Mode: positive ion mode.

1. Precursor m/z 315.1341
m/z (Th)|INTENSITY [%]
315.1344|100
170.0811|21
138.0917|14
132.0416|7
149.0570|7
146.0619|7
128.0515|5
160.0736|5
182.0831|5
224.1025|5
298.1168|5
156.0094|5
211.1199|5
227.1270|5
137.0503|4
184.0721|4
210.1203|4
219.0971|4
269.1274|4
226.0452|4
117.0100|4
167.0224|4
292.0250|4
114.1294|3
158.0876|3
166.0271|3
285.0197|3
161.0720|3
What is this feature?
C17H19N2O4+; most likely C17H18N2O4 as [M+H]+. No structure assigned. Elutes at 138 s.

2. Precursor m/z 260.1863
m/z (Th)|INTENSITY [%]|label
260.1853|100|precursor
85.0292|36|C4H5O2+
201.1170|24|
202.1137|5|
184.9869|4|
251.0379|4|
153.1154|4|
169.0290|3|
129.1054|3|
130.0809|3|
211.0104|3|
220.9770|2|
173.0907|2|
204.0022|2|
Best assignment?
Ion formula probably C13H26NO4+. (p = 0.78). Elutes at 139 s.

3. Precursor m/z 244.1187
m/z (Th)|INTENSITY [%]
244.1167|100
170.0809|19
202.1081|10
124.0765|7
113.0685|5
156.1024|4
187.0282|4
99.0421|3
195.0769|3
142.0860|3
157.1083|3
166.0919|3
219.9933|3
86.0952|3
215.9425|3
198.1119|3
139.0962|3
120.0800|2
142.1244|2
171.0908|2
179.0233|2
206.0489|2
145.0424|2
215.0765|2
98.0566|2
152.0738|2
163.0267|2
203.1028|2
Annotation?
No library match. No formula scored well. Losses from the precursor: C2H2O to 202.1081. Low-mass fragments fit 156.1024 C8H14NO2+. Elutes at 145 s.

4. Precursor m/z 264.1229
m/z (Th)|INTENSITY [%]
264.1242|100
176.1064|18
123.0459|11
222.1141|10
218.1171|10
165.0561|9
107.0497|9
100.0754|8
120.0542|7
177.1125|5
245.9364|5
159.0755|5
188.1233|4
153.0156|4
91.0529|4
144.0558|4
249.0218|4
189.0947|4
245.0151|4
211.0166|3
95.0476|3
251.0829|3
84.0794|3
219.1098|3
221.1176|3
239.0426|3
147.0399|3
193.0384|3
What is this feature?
C14H18NO4+; most likely C14H17NO4 as [M+H]+. No structure assigned. Elutes at 163 s.

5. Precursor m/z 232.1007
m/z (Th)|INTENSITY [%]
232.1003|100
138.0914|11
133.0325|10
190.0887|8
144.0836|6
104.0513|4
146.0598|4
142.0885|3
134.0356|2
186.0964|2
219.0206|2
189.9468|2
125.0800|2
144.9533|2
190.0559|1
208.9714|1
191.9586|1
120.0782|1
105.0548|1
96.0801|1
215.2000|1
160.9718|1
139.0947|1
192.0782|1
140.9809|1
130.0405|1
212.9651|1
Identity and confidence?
Ion formula probably C10H18NO3S+. This spectrum alone may not be enough to confirm it. Elutes at 180 s.

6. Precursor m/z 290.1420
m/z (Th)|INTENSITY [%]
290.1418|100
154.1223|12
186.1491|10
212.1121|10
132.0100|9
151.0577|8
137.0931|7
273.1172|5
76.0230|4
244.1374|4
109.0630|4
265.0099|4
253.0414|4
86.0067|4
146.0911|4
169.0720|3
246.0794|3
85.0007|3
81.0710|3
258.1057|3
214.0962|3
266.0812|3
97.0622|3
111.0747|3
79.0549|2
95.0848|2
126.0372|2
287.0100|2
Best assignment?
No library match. No formula scored well. Losses from the precursor: CH2O2 to 244.1374. Low-mass fragments fit 79.0549 C6H7+. Elutes at 182 s.

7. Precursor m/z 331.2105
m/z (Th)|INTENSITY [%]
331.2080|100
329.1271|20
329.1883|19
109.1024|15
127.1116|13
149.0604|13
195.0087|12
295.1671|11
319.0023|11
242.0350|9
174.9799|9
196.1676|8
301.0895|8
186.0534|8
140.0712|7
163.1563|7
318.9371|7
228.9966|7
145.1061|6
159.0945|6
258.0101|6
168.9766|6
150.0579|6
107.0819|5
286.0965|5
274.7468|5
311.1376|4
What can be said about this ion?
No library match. No formula scored well. Low-mass fragments fit 140.0712 C7H10NO2+, 127.1116 C8H15O+, 107.0819 C3H11N2O2+. Elutes at 187 s.

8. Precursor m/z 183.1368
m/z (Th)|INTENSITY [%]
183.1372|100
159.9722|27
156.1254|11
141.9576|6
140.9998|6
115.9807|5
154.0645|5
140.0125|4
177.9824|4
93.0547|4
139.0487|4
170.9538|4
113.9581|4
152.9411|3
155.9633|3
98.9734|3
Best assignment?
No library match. No formula scored well. Losses from the precursor: HCN to 156.1254. Elutes at 201 s.

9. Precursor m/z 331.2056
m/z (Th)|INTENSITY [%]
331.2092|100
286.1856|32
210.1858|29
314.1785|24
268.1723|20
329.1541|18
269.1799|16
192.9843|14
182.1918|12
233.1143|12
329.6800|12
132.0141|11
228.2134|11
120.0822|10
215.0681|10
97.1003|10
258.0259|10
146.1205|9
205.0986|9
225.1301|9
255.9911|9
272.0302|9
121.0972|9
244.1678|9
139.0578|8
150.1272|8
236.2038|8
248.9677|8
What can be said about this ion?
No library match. No formula scored well. Losses from the precursor: NH3 to 314.1785. Low-mass fragments fit 121.0972 C4H13N2O2+. Elutes at 211 s.

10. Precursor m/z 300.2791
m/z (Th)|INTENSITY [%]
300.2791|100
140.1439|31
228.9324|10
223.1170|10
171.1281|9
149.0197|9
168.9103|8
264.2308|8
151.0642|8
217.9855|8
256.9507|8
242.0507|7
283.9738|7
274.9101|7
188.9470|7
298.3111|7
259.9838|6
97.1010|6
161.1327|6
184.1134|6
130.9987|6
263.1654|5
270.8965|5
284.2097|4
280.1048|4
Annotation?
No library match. No formula scored well. Low-mass fragments fit 97.1010 C7H13+. Elutes at 215 s.

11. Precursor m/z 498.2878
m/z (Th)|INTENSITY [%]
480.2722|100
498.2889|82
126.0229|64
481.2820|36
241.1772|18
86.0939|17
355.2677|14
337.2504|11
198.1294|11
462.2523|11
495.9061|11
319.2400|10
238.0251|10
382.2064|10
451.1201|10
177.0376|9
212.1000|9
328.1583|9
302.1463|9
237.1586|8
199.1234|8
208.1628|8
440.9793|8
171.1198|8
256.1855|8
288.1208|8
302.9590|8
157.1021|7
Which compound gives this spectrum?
Ion formula probably C26H44NO6S+. Elutes at 219 s.

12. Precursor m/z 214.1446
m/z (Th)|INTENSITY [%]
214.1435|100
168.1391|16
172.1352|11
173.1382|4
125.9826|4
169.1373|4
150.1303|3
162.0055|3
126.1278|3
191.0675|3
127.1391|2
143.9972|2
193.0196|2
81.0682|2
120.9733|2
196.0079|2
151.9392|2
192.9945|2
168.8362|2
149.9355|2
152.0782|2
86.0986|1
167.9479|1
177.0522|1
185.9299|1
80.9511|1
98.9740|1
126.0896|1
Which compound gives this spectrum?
Ion formula C11H20NO3+; adduct and structure open. This scan alone may not settle the call. Elutes at 222 s.

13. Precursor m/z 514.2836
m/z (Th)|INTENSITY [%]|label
496.2741|100|C26H42NO6S+ (loss of H2O)
478.2638|38|C26H40NO5S+ (loss of 2 H2O)
126.0224|23|C2H8NO3S+
460.2495|13|C23H40O7S+•
157.1041|13|C9H17S+
225.1663|12|
317.2337|11|C17H33O5+
514.2803|11|precursor
479.2738|10|
498.2762|10|
325.2606|9|
497.2707|8|
145.1019|8|C11H13+
227.1378|7|
354.2523|7|
163.1086|7|
371.2596|7|C24H35O3+
481.2768|7|
133.0994|6|
269.1963|6|
229.1617|6|C13H25OS+
127.0255|6|
335.2424|6|C17H35O6+
353.2587|6|
323.0260|5|
495.9193|5|
213.1738|5|
221.1575|5|C11H25O2S+
What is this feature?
C26H44NO7S+; most likely C26H43NO7S as [M+H]+. No structure assigned. (p = 0.77). Elutes at 224 s.
Chance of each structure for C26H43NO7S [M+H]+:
  7-oxo-taurodeoxycholate, CC(CCC(=O)NCCS(=O)(=O)O)C1CCC2C3C(=O)CC4CC(O)CCC4(C)C3CC(O)C12C, p=0.34
  CC(CCC(=O)NCCS(=O)(=O)O)C1CCC2C3C(O)CC4CC(O)CCC4(C)C3CC(=O)C12C, p=0.04
  not listed, p=0.62

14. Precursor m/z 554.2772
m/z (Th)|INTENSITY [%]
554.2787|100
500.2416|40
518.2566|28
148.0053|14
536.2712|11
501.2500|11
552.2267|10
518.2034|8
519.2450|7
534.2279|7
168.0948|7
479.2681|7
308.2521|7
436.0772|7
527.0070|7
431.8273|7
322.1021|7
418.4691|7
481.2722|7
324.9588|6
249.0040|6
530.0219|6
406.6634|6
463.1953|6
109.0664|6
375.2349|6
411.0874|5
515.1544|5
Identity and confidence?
Ion formula probably C26H45NNaO8S+. Elutes at 224 s.

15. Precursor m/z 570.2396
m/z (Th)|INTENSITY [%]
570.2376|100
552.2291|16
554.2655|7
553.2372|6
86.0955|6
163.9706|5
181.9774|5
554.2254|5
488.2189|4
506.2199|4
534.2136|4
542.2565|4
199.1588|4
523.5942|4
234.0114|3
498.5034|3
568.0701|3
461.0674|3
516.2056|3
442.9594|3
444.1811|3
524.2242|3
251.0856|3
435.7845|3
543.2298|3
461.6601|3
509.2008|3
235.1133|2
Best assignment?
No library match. No formula scored well. Losses from the precursor: H2O to 552.2291, HCN to 543.2298. Elutes at 224 s.

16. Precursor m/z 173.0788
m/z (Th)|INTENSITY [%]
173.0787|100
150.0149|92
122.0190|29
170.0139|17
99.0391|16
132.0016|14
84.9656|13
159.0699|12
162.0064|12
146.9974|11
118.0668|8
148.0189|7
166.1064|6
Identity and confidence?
Ion formula probably C6H14NaO4+. This spectrum alone may not be enough to confirm it. Some main peaks are unassigned, so the spectrum may be mixed. Elutes at 233 s.

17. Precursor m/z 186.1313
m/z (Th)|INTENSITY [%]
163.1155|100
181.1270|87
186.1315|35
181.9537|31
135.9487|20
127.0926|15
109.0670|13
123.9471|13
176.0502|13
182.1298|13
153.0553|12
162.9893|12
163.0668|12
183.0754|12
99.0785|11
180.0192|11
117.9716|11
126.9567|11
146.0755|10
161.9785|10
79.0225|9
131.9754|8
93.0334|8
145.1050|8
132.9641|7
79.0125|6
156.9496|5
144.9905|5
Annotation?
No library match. No formula scored well. Elutes at 240 s.

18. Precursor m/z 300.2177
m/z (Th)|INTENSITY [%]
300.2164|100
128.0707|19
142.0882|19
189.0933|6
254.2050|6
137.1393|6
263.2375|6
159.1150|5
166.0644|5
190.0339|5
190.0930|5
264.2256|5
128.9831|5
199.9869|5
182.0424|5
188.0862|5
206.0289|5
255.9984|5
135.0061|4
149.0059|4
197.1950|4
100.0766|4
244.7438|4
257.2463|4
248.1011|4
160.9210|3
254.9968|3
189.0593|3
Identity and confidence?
Ion formula probably C16H30NO4+. Elutes at 254 s.

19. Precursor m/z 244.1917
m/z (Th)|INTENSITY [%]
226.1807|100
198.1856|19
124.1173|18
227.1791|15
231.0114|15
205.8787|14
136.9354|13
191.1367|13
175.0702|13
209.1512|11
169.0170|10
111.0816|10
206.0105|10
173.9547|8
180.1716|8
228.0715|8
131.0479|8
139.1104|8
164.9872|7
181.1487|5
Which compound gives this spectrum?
Ion formula probably C13H26NO3+. Elutes at 260 s.

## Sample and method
Organism or sample type: Mus musculus
Mass spectrometer: maXis
Treatment: saline, Streptococcus
Material: fetal intestine
Title: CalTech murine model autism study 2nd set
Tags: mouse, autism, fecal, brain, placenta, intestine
